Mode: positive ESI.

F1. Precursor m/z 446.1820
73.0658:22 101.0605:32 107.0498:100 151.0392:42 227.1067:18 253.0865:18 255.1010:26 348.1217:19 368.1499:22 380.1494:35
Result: Reads as metal adduct ion. Confidence 0.51. Observed at 5.5 min.

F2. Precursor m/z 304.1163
73.0659:34[C4H9O+] 93.0708:32[C7H9+] 101.0605:100[C5H9O2+] 115.0758:36[C6H11O2+] 117.0551:32[C5H9O3+] 120.0813:50[C8H10N+] 129.0552:48[C6H9O3+] 143.0707:59[C7H11O3+] 261.1596:40 304.1158:43[C14H19NNaO5+ (precursor)]
Result: Tentative composition C14H19NNaO5+. This ion alone may not settle the call. Confidence 0.71. Observed at 5.6 min.

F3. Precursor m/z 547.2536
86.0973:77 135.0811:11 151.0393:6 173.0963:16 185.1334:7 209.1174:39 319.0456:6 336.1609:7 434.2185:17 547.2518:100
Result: Small ions: 86.0973 C5H12N+. Often a marker: 86.0973 (leucine or isoleucine immonium); isomers are possible. No formula scored well. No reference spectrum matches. Observed at 5.4 min.

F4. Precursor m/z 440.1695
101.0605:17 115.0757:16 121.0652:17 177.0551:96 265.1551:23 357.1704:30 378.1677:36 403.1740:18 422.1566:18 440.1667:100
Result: Small ions: 101.0605 C5H9O2+. Tentative formulas, best first: C17H31NO10P+ (score 0.32, explains 89%); C22H27NNaO7+ (score 0.11, explains 85%). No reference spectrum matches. Observed at 5.5 min.

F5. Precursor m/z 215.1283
69.0709:13[C5H9+] 71.0502:16[C4H7O+] 73.0658:48[C4H9O+] 87.0449:21[C4H7O2+] 101.0241:14[C4H5O3+] 101.0605:100[C5H9O2+] 111.0446:31[C6H7O2+] 115.0395:14[C5H7O3+] 115.0758:58[C6H11O2+] 129.0551:49[C6H9O3+ (loss of C5H10O)]
Result: Tentative composition C11H19O4+. Confidence 0.53. Observed at 5.5 min.

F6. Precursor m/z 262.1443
73.0658:8[C4H9O+] 86.0609:10[C4H8NO+] 101.0604:23[C5H9O2+] 111.0446:23[C6H7O2+] 120.0813:63[C8H10N+] 129.0551:100[C6H9O3+] 130.0583:7 162.0914:25[C10H12NO+] 199.0968:17 262.1470:11[C15H20NO3+ (precursor)]
Result: Ion C15H20NO3+, likely [M+H]+ of C15H19NO3; structure open. Confidence 0.85. Observed at 5.5 min.

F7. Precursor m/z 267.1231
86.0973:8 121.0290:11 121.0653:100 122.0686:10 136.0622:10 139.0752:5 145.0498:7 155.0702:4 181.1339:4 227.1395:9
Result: Tentative formulas, best first: C14H19O5+ (score 0.58, explains 62%). Top candidate: [M+H]+ of C14H18O5. Under C14H19O5+: peaks explained: 155.0702 C8H11O3+, 145.0498 C6H9O4+, 139.0752 C8H11O2+, 121.0290 C7H5O2+. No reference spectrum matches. Observed at 5.4 min.

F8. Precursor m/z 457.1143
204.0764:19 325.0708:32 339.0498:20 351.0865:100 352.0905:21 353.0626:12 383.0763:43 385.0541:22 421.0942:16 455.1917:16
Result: Losses from the precursor: 2 H2O to 421.0942. Tentative formulas, best first: C15H25N2O12S+ (score 0.16, explains 86%). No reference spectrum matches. Observed at 5.6 min.

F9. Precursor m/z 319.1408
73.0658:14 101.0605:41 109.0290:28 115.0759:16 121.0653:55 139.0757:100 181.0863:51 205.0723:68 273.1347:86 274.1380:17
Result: Small ions: 115.0759 C6H11O2+, 109.0290 C6H5O2+, 101.0605 C5H9O2+, 73.0658 C4H9O+. Tentative formulas, best first: C15H19N4O4+ (score 0.30, explains 84%). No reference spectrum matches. Observed at 5.5 min.

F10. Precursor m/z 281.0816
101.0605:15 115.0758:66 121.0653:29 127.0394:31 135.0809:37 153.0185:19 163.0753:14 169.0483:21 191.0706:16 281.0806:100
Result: Small ions: 127.0394 C6H7O3+, 115.0758 C6H11O2+, 101.0605 C5H9O2+. No formula scored well. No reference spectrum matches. Observed at 5.5 min.

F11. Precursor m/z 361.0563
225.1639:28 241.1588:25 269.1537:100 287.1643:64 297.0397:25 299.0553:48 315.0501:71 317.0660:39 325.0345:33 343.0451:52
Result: Tentative composition C17H13O9+. Some main peaks are unassigned, so the spectrum may be mixed. Observed at 5.6 min.

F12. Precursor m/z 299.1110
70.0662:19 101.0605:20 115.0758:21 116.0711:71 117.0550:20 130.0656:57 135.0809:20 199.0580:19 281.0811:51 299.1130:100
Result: Small ions: 130.0656 C9H8N+, 117.0550 C5H9O3+, 116.0711 C5H10NO2+, 115.0758 C6H11O2+, 101.0605 C5H9O2+, 70.0662 C4H8N+. Often a marker: 130.0656 (indole methylene), 70.0662 (proline immonium); isomers are possible. No formula scored well. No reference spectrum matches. Observed at 5.4 min.

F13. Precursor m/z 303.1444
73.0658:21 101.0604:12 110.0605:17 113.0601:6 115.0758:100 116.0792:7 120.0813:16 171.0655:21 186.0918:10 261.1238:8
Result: Small ions: 120.0813 C8H10N+, 115.0758 C6H11O2+, 113.0601 C6H9O2+, 110.0605 C6H8NO+, 101.0604 C5H9O2+, 73.0658 C4H9O+. Often a marker: 120.0813 (phenylalanine immonium); isomers are possible. Tentative formulas, best first: C15H19N4O3+ (score 0.22, explains 85%). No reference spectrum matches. Observed at 5.4 min.

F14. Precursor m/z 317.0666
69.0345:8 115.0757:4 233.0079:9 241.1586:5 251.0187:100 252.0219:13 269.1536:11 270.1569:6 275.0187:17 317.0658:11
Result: Tentative formulas, best first: C16H13O7+ (score 0.54, explains 65%). Under C16H13O7+: fragment formulas: 275.0187 C13H7O7+, 251.0187 C11H7O7+, 69.0345 C4H5O+. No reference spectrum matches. Observed at 5.6 min.

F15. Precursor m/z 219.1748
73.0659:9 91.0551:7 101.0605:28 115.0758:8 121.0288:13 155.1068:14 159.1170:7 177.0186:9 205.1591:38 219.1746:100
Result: Tentative composition C15H23O+. Observed at 5.5 min.

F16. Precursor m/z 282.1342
72.0818:5[C4H10N+] 105.0705:9[C8H9+] 133.0652:54[C9H9O+] 134.0685:6 135.0808:11 138.0917:10[C8H12NO+] 161.0598:100[C10H9O2+] 162.0632:12 179.0707:6[C10H11O3+] 193.0863:8[C11H13O3+ (loss of C3H7NO2)]
Result: Tentative composition C14H20NO5+. Confidence 0.79. Observed at 5.6 min.

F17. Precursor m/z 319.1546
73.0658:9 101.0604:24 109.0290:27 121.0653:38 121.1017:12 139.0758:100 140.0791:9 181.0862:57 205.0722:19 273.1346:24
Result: Small ions: 121.1017 C9H13+, 109.0290 C6H5O2+, 101.0604 C5H9O2+, 73.0658 C4H9O+. No formula scored well. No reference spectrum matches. Observed at 5.5 min.

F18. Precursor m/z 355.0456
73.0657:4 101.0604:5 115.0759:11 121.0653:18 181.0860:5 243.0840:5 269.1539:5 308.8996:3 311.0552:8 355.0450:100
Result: Small ions: 115.0759 C6H11O2+, 101.0604 C5H9O2+, 73.0657 C4H9O+. Tentative formulas, best first: C10H17N2O8P2+ (score 0.38, explains 78%). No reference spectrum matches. Observed at 5.5 min.

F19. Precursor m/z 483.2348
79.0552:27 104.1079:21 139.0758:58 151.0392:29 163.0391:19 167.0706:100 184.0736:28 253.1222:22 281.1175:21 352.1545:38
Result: Small ions: 104.1079 C5H14NO+, 79.0552 C6H7+. Often a marker: 104.1079 (choline); isomers are possible. Tentative formulas, best first: C23H35N2O9+ (score 0.08, explains 95%). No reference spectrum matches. Observed at 5.5 min.

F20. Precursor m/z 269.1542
73.0658:14[C4H9O+] 83.0500:5[C5H7O+] 101.0605:75[C5H9O2+] 111.0446:79[C6H7O2+] 129.0551:8 171.0654:100 185.0813:6 223.1479:6[C17H19+ (loss of CH2O2)] 241.1588:6[C17H21O+ (loss of CO)] 269.1548:16[C18H21O2+ (precursor)]
Result: Tentative composition C18H21O2+. Possibly formed in the source. Confidence 0.87. Observed at 5.5 min.

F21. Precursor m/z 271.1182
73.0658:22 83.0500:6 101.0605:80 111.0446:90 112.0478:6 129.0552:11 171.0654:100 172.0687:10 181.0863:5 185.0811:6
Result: Tentative formulas, best first: C13H19O6+ (score 0.69, explains 78%). Top candidate: [M+H]+ of C13H18O6. Under C13H19O6+: fragment formulas: 185.0811 C9H13O4+, 181.0863 C10H13O3+, 171.0654 C8H11O4+, 129.0552 C6H9O3+, 111.0446 C6H7O2+, 101.0605 C5H9O2+, 83.0500 C5H7O+, 73.0658 C4H9O+. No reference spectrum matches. Observed at 5.6 min.

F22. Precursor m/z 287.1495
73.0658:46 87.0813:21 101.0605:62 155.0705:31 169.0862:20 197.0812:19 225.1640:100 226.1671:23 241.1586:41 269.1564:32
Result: Small ions: 101.0605 C5H9O2+, 87.0813 C5H11O+, 73.0658 C4H9O+. No formula scored well. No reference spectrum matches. Observed at 5.4 min.

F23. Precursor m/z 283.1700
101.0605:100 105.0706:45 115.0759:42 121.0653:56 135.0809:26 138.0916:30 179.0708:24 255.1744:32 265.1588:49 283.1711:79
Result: Small ions: 105.0706 C8H9+, 101.0605 C5H9O2+. No formula scored well. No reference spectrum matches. Observed at 5.5 min.

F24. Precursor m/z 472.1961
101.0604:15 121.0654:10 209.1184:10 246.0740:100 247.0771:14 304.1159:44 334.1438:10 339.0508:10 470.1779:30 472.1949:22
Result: Small ions: 101.0604 C5H9O2+. No formula scored well. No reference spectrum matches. Observed at 5.5 min.

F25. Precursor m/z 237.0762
163.0390:14[C9H7O3+ (loss of C3H6O2)] 163.0754:12[C10H11O2+ (loss of C2H2O3)] 177.0185:41[C9H5O4+ (loss of C3H8O)] 191.0342:46[C10H7O4+ (loss of C2H6O)] 191.0704:15[C11H11O3+ (loss of CH2O2)] 192.0376:6 193.0504:5[C10H9O4+ (loss of C2H4O)] 219.0653:100[C12H11O4+ (loss of H2O)] 220.0686:16 237.0757:8[C12H13O5+ (precursor)]
Result: [M+H]+ of C12H12O5; best candidate, uncertain: Orthosporin, CC(O)Cc1cc2cc(O)cc(O)c2c(=O)o1. Confidence 0.67. Observed at 5.4 min.
Possible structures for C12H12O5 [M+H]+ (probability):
- Orthosporin, CC(O)Cc1cc2cc(O)cc(O)c2c(=O)o1: 0.67
- something else: 0.33

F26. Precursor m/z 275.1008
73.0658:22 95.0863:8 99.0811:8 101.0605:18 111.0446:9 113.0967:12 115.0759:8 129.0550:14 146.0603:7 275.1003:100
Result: Small ions: 129.0550 C6H9O3+, 115.0759 C6H11O2+, 113.0967 C7H13O+, 111.0446 C6H7O2+, 101.0605 C5H9O2+, 99.0811 C6H11O+, 95.0863 C7H11+, 73.0658 C4H9O+. No formula scored well. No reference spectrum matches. Observed at 5.5 min.

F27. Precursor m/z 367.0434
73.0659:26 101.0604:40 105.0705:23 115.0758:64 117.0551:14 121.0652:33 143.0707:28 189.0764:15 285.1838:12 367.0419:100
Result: Small ions: 117.0551 C5H9O3+, 115.0758 C6H11O2+, 105.0705 C8H9+, 101.0604 C5H9O2+, 73.0659 C4H9O+. No formula scored well. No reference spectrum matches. Observed at 5.4 min.

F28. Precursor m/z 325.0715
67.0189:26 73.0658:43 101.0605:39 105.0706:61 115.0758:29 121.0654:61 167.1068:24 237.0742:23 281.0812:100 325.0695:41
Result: Small ions: 115.0758 C6H11O2+, 105.0706 C8H9+, 101.0605 C5H9O2+, 73.0658 C4H9O+, 67.0189 C4H3O+. No formula scored well. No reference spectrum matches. Observed at 5.6 min.

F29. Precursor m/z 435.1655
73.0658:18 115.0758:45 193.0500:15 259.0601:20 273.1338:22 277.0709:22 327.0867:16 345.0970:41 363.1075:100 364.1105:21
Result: Tentative formulas, best first: C22H27O9+ (score 0.75, explains 86%). Top candidate: [M+H]+ of C22H26O9. Under C22H27O9+: assigned ions: 363.1075 C18H19O8+, 345.0970 C18H17O7+, 277.0709 C14H13O6+, 273.1338 C13H21O6+, 259.0601 C14H11O5+, 193.0500 C10H9O4+, 115.0758 C6H11O2+, 73.0658 C4H9O+. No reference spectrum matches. Observed at 5.5 min.

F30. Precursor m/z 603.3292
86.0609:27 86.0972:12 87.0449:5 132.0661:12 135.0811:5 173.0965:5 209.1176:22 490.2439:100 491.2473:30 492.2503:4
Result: Small ions: 132.0661 C5H10NO3+, 87.0449 C4H7O2+, 86.0972 C5H12N+, 86.0609 C4H8NO+. No formula scored well. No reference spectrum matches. Observed at 5.4 min.

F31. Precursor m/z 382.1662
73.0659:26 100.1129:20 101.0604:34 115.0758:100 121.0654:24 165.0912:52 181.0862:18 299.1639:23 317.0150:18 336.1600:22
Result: Small ions: 115.0758 C6H11O2+, 101.0604 C5H9O2+, 100.1129 C6H14N+, 73.0659 C4H9O+. Tentative formulas, best first: C22H24NO5+ (score 0.47, explains 91%). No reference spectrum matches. Observed at 5.5 min.

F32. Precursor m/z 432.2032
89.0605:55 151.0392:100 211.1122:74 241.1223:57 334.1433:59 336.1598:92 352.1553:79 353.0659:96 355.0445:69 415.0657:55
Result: Small ions: 89.0605 C4H9O2+. Often a marker: 89.0605 (polyethylene glycol unit); isomers are possible. No formula scored well. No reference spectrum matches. Observed at 5.4 min.

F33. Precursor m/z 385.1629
101.0605:4 115.0758:5[C6H11O2+] 187.0734:6[C10H12NaO2+] 203.0682:7[C10H12NaO3+] 204.0762:100[C10H13NaO3+•] 205.0817:17 327.0502:6 328.0642:4 345.0607:63 367.0448:4
Result: Tentative composition C20H26NaO6+. Confidence 0.51. Observed at 5.4 min.

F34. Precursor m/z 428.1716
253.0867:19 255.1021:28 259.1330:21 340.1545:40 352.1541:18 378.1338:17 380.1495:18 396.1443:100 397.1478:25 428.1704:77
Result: Reads as metal adduct ion. Confidence 0.61. Observed at 5.6 min.

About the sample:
Sample origin: Fusarium fujikuroi
Instrument: Q Exactive
Study design: Fusarium fujikuroi was grown in high- or low-nitrogen ICI medium, with or without conditioned medium from Ralstonia solanacearum GMI1000 or its ralsolamycin-deficient ΔrmyA mutant. The study asks how the bacterial lipopeptide ralsolamycin changes fungal secondary metabolite production.
Sample metadata: treatment: conditioned medium of R. solanacearum GMI1000 (ralsolamycin producer); material: culture extract; medium: low-nitrogen ICI medium (6 mM NH4NO3)
Study: Fusarium
